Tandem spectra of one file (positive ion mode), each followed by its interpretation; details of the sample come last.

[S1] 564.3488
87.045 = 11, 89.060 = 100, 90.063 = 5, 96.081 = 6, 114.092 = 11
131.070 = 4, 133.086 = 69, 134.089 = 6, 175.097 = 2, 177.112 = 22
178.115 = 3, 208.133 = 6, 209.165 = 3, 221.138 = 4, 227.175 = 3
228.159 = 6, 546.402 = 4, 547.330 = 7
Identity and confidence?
Low-mass fragments fit 133.086 C6H13O3+, 114.092 C6H12NO+, 96.081 C6H10N+, 89.060 C4H9O2+, 87.045 C4H7O2+. RT 2.4 min.

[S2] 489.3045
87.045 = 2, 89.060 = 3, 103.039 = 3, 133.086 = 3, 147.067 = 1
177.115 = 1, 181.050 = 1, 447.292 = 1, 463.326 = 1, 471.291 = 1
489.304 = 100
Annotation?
Likely formula C24H42N4O5 ([M+Na]+, ion C24H42N4NaO5+). This ion alone may not settle the call. RT 2.3 min.
Annotated peaks: 87.045 C4H7O2+ | 103.039 C4H7O3+ | 147.067 C7H7N4+ | 181.050 C9H9O4+ | 447.292 C22H40N4NaO4+ (loss of C2H2O) | 489.304 C24H42N4NaO5+ (precursor)

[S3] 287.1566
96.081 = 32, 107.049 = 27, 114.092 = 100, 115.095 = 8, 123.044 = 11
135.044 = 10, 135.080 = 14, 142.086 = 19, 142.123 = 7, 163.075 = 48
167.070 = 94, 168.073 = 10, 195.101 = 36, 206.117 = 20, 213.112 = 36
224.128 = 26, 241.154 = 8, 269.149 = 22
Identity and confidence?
Low-mass fragments fit 142.123 C8H16NO+, 114.092 C6H12NO+, 96.081 C6H10N+. RT 2.1 min.

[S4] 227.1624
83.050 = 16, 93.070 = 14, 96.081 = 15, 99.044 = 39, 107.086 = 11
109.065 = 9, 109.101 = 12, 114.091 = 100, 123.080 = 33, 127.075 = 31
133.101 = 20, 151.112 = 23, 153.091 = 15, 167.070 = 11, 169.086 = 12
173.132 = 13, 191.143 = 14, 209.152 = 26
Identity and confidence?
Likely formula C13H22O3 ([M+H]+, ion C13H23O3+). RT 2.2 min.
Annotated peaks: 83.050 C5H7O+ | 93.070 C7H9+ | 99.044 C5H7O2+ | 107.086 C8H11+ | 109.065 C7H9O+ | 109.101 C8H13+ | 127.075 C7H11O2+ | 133.101 C10H13+ (loss of C3H10O3) | 151.112 C10H15O+ (loss of C3H8O2) | 153.091 C9H13O2+ (loss of C4H10O) | 169.086 C9H13O3+ (loss of C4H10) | 173.132 C13H17+ (loss of 3 H2O) | 191.143 C13H19O+ (loss of 2 H2O)

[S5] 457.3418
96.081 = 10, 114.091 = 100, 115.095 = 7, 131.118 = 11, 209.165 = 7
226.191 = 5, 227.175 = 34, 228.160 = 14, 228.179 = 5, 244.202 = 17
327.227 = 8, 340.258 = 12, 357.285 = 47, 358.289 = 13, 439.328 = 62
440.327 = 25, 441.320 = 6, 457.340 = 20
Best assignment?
Low-mass fragments fit 131.118 C6H15N2O+, 114.091 C6H12NO+, 96.081 C6H10N+. RT 2.2 min.

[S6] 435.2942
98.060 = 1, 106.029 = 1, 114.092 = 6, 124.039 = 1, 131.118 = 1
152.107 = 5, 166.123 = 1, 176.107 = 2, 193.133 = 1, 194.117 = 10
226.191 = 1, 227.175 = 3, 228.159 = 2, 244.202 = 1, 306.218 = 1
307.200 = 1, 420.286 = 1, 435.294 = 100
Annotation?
Low-mass fragments fit 166.123 C10H16NO+, 124.039 C6H6NO2+, 114.092 C6H12NO+, 98.060 C5H8NO+. RT 2.3 min.

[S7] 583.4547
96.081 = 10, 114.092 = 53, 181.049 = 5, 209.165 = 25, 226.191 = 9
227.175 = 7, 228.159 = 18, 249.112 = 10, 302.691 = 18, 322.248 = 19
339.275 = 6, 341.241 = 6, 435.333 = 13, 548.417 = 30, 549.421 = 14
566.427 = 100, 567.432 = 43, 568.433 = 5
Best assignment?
Likely formula C30H55N5O5 ([M+NH4]+, ion C30H59N6O5+). RT 2.6 min.
Possible structures for C30H55N5O5 [M+NH4]+ (probability): O=C1CCCCCNC(=O)CCCCCNC(=O)CCCCCNC(=O)CCCCCNC(=O)CCCCCN1 (0.49) | other (0.51)
Annotated peaks: 96.081 C6H10N+ | 114.092 C6H12NO+ | 181.049 C9H9O4+ | 209.165 C12H21N2O+ | 226.191 C12H24N3O+ | 227.175 C12H23N2O2+ | 228.159 C12H22NO3+ | 249.112 C14H17O4+ | 322.248 C18H32N3O2+ | 339.275 C18H35N4O2+ | 435.333 C24H43N4O3+ | 548.417 C30H54N5O4+ (loss of H2O + NH3) | 566.427 C30H56N5O5+ (loss of NH3)

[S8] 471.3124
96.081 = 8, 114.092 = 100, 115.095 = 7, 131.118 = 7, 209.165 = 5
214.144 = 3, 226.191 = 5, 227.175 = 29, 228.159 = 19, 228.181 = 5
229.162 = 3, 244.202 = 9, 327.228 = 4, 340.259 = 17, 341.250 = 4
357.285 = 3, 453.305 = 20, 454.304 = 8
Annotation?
Low-mass fragments fit 114.092 C6H12NO+, 96.081 C6H10N+. RT 2.2 min.

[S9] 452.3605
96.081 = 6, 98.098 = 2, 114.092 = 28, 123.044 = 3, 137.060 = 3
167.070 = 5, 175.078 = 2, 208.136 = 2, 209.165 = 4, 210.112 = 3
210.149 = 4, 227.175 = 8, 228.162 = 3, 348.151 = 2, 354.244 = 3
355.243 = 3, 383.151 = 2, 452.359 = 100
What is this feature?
Low-mass fragments fit 123.044 C7H7O2+, 114.092 C6H12NO+, 96.081 C6H10N+. RT 2.3 min.

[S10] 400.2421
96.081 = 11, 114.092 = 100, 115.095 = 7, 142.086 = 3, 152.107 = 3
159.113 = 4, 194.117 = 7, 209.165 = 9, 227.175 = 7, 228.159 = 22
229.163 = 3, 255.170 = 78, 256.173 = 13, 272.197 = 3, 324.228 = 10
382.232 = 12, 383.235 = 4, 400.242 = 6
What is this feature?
Candidate ion formulas, none certain: C19H34N3O6+, score 0.21. Precursor loses H2O to 382.232. Low-mass fragments fit 114.092 C6H12NO+, 96.081 C6H10N+. RT 2.4 min.

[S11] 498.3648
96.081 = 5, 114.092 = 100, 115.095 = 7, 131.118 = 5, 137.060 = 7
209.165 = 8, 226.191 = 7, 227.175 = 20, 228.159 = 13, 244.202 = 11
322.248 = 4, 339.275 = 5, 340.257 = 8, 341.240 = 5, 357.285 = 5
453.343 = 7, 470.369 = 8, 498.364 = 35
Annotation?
Likely formula C25H47N5O5 ([M+H]+, ion C25H48N5O5+). RT 2.3 min.
Possible structures for C25H47N5O5 [M+H]+ (probability): NC(=O)CCCCCNC(=O)CCCCCNC(=O)CCCCCNC(=O)CCCCCNC=O (in silico) (0.18) | other (0.82)
Annotated peaks: 96.081 C6H10N+ | 114.092 C6H12NO+ | 131.118 C6H15N2O+ | 137.060 C8H9O2+ | 209.165 C12H21N2O+ | 226.191 C12H24N3O+ | 227.175 C12H23N2O2+ | 228.159 C12H22NO3+ | 244.202 C12H26N3O2+ | 322.248 C18H32N3O2+ | 339.275 C18H35N4O2+ | 357.285 C18H37N4O3+ | 453.343 C24H45N4O4+ (loss of CH3NO) | 470.369 C24H48N5O4+ (loss of CO) | 498.364 C25H48N5O5+ (precursor)

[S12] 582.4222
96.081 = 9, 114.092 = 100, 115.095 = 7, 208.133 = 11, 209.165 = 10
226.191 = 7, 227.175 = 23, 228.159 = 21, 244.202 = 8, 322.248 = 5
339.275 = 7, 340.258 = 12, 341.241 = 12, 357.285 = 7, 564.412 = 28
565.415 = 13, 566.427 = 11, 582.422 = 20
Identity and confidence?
Likely formula C30H55N5O6 ([M+H]+, ion C30H56N5O6+). RT 2.5 min.
Annotated peaks: 96.081 C6H10N+ | 114.092 C6H12NO+ | 208.133 C12H18NO2+ | 209.165 C12H21N2O+ | 226.191 C12H24N3O+ | 227.175 C12H23N2O2+ | 228.159 C12H22NO3+ | 244.202 C12H26N3O2+ | 322.248 C18H32N3O2+ | 339.275 C18H35N4O2+ | 340.258 C18H34N3O3+ | 341.241 C13H33N4O6+ | 357.285 C18H37N4O3+ | 564.412 C30H54N5O5+ (loss of H2O) | 582.422 C30H56N5O6+ (precursor)

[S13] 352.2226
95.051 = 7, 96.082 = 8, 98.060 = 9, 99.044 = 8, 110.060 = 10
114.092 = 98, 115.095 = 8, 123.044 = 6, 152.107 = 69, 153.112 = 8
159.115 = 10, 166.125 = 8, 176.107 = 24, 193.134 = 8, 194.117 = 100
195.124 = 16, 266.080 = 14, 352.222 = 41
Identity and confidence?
Best ion formula, uncertain: C18H30N3O4+. RT 2.3 min.
Annotated peaks: 98.060 C5H8NO+ | 99.044 C5H7O2+ | 110.060 C6H8NO+ | 114.092 C6H12NO+ | 123.044 C7H7O2+ | 152.107 C9H14NO+ | 176.107 C11H14NO+ | 193.134 C11H17N2O+ | 194.117 C11H16NO2+ | 352.222 C18H30N3O4+ (precursor)

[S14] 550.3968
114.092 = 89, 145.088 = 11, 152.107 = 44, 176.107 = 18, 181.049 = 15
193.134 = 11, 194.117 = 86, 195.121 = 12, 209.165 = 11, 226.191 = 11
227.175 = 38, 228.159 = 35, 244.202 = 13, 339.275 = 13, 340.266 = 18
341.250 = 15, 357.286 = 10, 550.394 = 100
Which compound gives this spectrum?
Likely formula C29H51N5O5 ([M+H]+, ion C29H52N5O5+). RT 2.5 min.
Annotated peaks: 114.092 C6H12NO+ | 145.088 C10H11N+• | 152.107 C9H14NO+ | 176.107 C11H14NO+ | 181.049 C9H9O4+ | 193.134 C11H17N2O+ | 194.117 C11H16NO2+ | 209.165 C12H21N2O+ | 226.191 C12H24N3O+ | 227.175 C12H23N2O2+ | 228.159 C12H22NO3+ | 244.202 C12H26N3O2+ | 339.275 C18H35N4O2+ | 357.286 C18H37N4O3+ | 550.394 C29H52N5O5+ (precursor)

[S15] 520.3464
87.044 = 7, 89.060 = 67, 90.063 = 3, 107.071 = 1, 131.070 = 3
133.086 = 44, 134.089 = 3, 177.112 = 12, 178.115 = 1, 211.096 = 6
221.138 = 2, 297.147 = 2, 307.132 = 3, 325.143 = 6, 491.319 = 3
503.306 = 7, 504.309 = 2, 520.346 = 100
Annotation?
Likely formula C25H47N5O5 ([M+Na]+, ion C25H47N5NaO5+). This ion alone may not settle the call. RT 2.3 min.
Annotated peaks: 87.044 C4H7O2+ | 491.319 C24H44N4NaO5+ (loss of CH3N) | 520.346 C25H47N5NaO5+ (precursor)

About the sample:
Listed for the study as a whole: Homo sapiens, environmental samples
Acquired on: Orbitrap (Q-Exactive)
Study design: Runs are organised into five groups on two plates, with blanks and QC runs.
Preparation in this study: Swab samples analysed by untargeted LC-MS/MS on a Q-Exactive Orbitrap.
This injection: material: swab
